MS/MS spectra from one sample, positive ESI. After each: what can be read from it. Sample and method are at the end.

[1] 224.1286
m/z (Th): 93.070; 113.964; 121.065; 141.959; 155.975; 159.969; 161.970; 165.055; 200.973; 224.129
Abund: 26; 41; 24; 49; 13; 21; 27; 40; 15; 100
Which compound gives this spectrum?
Losses from the precursor: C3H9N to 165.055. The ion is C12H18NO3+. This scan alone may not settle the call. RT 6.7 min.

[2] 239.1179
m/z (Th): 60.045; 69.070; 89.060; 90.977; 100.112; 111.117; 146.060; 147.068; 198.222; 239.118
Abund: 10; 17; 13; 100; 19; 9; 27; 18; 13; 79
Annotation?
Best ion formula, uncertain: C15H15N2O+. This spectrum alone may not be enough to confirm it. RT 7.0 min.

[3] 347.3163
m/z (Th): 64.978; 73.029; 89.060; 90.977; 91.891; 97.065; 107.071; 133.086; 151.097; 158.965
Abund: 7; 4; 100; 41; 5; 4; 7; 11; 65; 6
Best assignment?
[M+H]+ of C20H42O4; probably 2-[2-(2-tetradecoxyethoxy)ethoxy]ethanol, CCCCCCCCCCCCCCOCCOCCOCCO or a near isomer. (p = 0.73). RT 6.7 min.
Structure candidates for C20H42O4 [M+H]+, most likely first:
  2-[2-(2-tetradecoxyethoxy)ethoxy]ethanol, CCCCCCCCCCCCCCOCCOCCOCCO: 73%
  other: 27%

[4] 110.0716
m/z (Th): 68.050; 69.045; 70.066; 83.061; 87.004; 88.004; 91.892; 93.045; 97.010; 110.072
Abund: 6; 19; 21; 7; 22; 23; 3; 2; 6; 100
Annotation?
Losses from the precursor: NH3 to 93.045, HCN to 83.061. The ion is C5H8N3+. This scan alone may not settle the call. (p = 0.98). RT 6.7 min.

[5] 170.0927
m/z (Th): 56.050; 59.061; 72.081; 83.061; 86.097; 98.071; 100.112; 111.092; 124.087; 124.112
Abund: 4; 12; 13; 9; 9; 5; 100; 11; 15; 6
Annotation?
Losses from the precursor: CH2O2 to 124.087. Ion C7H12N3O2+, likely [M+H]+ of C7H11N3O2; structure open. Some main peaks are unassigned, so the spectrum may be mixed. RT 7.6 min.

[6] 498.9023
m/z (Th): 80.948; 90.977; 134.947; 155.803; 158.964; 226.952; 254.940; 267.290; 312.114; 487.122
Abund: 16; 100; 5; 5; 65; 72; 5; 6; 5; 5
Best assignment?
Likely salt cluster ion: C7H3O10F6Na6+. (p = 0.96). RT 6.9 min.

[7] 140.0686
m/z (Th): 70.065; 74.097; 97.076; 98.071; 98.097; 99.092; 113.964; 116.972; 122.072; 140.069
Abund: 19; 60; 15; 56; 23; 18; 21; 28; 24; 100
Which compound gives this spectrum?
Low-mass fragments fit 98.071 C4H8N3+, 70.065 C4H8N+. No formula scored well. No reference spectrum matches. RT 7.0 min.

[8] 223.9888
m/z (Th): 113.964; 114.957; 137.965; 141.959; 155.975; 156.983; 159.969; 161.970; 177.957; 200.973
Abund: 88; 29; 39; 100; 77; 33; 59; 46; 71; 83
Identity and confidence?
Reads as inorganic or metal-containing ion. (p = 0.80). RT 7.4 min.

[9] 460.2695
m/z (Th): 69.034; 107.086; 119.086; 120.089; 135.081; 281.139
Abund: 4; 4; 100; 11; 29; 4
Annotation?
Best ion formula, uncertain: C26H38NO6+. This scan alone may not settle the call. (p = 0.70). RT 7.1 min.

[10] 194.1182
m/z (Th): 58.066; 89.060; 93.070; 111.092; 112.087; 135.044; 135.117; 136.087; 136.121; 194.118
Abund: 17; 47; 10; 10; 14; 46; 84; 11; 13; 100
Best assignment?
Losses from the precursor: C3H9N to 135.044. Best ion formula, uncertain: C11H16NO2+. This scan alone may not settle the call. (p = 0.78). RT 7.1 min.
Structure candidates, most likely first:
  (3-carboxyphenyl)methyl-trimethylazanium, C[N+](C)(C)Cc1cccc(C(=O)O)c1 as [M]+: 24%
  (4-carboxyphenyl)methyl-trimethylazanium, C[N+](C)(C)Cc1ccc(C(=O)O)cc1 as [M]+: 13%
  1,3-Benzodioxolylbutanamine, CCC(N)Cc1ccc2c(c1)OCO2 as [M+H]+: 5%
  other: 58%

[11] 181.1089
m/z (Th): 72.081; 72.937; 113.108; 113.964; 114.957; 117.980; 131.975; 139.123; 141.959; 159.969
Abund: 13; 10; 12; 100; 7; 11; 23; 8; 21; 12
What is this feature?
Best ion formula, uncertain: C8H13N4O+. This ion alone may not settle the call. Some main peaks are unassigned, so the spectrum may be mixed. RT 7.4 min.

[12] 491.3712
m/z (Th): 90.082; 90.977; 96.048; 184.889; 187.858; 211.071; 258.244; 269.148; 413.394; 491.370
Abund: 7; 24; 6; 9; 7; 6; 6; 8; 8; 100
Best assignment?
No formula scored well. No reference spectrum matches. RT 7.0 min.

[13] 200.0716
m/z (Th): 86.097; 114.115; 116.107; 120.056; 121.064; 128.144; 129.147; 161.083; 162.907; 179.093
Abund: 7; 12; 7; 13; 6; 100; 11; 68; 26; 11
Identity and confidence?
Low-mass fragments fit 120.056 C6H6N3+. No formula scored well. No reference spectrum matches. RT 7.2 min.

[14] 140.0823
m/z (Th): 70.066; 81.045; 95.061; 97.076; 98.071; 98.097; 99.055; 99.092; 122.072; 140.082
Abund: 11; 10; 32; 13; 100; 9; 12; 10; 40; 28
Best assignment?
Losses from the precursor: H2O to 122.072, C2H2O to 98.071, HNCO to 97.076, CH3NO to 95.061. Ion C6H10N3O+, likely [M+H]+ of C6H9N3O; structure open. (p = 0.84). RT 7.5 min.

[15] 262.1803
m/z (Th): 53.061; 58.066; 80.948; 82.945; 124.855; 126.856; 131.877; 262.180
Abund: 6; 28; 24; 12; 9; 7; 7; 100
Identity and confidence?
Best ion formula, uncertain: C16H24NO2+. RT 7.1 min.

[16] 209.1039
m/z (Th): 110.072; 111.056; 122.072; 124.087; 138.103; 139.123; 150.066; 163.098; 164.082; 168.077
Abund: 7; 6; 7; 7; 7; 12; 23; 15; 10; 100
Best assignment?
Losses from the precursor: CH3NO to 164.082, CH2O2 to 163.098. Best ion formula, uncertain: C9H13N4O2+. (p = 0.88). RT 7.4 min.

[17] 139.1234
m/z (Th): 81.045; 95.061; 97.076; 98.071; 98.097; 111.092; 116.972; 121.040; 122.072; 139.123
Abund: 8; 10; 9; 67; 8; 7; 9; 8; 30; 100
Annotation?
Losses from the precursor: C2H4 to 111.092, C3H6 to 97.076. Best ion formula, uncertain: C8H15N2+. This spectrum alone may not be enough to confirm it. RT 7.2 min.

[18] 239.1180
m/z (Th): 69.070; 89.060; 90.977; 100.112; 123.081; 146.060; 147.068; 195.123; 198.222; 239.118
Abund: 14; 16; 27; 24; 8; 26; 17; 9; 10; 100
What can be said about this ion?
Best ion formula, uncertain: C15H15N2O+. This scan alone may not settle the call. RT 7.3 min.

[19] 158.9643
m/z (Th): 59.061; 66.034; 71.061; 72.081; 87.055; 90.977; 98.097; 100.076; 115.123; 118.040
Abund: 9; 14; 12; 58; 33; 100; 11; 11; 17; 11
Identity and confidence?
No formula scored well. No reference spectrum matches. RT 7.3 min.

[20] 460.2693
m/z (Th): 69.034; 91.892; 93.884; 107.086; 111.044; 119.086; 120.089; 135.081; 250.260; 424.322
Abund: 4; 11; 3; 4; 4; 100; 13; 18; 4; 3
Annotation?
Best ion formula, uncertain: C26H38NO6+. This scan alone may not settle the call. (p = 0.73). RT 7.5 min.

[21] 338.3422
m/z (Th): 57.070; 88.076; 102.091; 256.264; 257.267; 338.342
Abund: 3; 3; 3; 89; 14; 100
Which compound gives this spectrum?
The ion is C22H44NO+. This scan alone may not settle the call. (p = 0.97). RT 7.4 min.
Structure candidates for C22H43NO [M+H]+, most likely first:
  N-cyclohexylhexadecanamide, CCCCCCCCCCCCCCCC(=O)NC1CCCCC1: 25%
  other: 75%

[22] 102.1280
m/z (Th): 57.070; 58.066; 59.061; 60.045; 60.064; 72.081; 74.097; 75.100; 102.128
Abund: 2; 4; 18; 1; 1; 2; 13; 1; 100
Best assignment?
Losses from the precursor: C2H4 to 74.097. The ion is C6H16N+. Likely class: Organonitrogen compounds. (p = 0.97). RT 7.4 min.

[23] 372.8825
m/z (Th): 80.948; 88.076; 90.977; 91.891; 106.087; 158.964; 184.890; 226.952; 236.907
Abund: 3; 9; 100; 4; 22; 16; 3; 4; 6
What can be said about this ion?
Reads as inorganic or metal-containing ion. (p = 0.80). RT 6.7 min.

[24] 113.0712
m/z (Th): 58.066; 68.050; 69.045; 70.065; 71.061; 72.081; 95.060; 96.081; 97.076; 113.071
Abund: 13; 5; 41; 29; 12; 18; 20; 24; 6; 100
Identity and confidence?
Losses from the precursor: H2O to 95.060, C2H2O to 71.061, HNCO to 70.065, CH3NO to 68.050. Ion C5H9N2O+, likely [M+H]+ of C5H8N2O; structure open. (p = 0.82). RT 7.0 min.
Structure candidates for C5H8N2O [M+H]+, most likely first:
  OCCn1ccnc1: 23%
  other: 77%

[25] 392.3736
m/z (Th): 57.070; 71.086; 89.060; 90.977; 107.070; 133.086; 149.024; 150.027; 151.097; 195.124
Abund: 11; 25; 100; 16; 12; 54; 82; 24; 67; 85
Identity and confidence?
Tentatively 2-[2-(2-hexadecoxyethoxy)ethoxy]ethanol, CCCCCCCCCCCCCCCCOCCOCCOCCO or a related isomer (C22H46O4, [M+NH4]+). (p = 0.54). RT 6.7 min.
Structure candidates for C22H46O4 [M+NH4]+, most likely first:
  2-[2-(2-hexadecoxyethoxy)ethoxy]ethanol, CCCCCCCCCCCCCCCCOCCOCCOCCO: 54%
  other: 46%

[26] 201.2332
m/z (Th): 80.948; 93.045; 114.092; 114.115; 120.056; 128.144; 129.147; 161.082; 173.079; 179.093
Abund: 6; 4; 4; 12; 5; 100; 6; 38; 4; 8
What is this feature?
Ion C12H29N2+, likely [M+H]+ of C12H28N2; structure open. Likely class: Organonitrogen compounds. (p = 0.81). RT 7.2 min.
Structure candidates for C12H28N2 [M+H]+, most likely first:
  N,N,N',N'-tetraethylbutane-1,4-diamine, CCN(CC)CCCCN(CC)CC: 20%
  other: 80%

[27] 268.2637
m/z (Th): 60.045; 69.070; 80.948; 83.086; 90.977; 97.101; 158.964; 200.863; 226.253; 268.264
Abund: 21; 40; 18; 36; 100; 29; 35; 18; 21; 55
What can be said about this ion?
Losses from the precursor: C2H2O to 226.253. Best ion formula, uncertain: C17H34NO+. RT 6.7 min.

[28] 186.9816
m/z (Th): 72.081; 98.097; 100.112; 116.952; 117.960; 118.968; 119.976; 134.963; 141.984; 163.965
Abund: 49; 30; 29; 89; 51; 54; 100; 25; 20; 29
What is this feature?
Reads as inorganic or metal-containing ion. (p = 0.80). RT 7.1 min.

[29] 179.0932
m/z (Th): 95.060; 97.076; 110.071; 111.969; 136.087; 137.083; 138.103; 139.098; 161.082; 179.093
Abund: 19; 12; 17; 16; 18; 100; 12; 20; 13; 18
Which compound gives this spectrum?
Losses from the precursor: H2O to 161.082, C2H2O to 137.083, HNCO to 136.087. Ion C8H11N4O+, likely [M+H]+ of C8H10N4O; structure open. (p = 0.82). RT 7.2 min.

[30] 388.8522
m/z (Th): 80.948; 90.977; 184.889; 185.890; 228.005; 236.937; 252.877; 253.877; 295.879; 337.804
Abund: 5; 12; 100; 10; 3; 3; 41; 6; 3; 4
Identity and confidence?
Reads as inorganic or metal-containing ion. (p = 0.80). RT 6.9 min.

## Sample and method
Source: Homo sapiens
Mass spectrometer: Q Exactive
Material: serum
Dataset: U19 T1000 Serum Untargeted Metabolomics
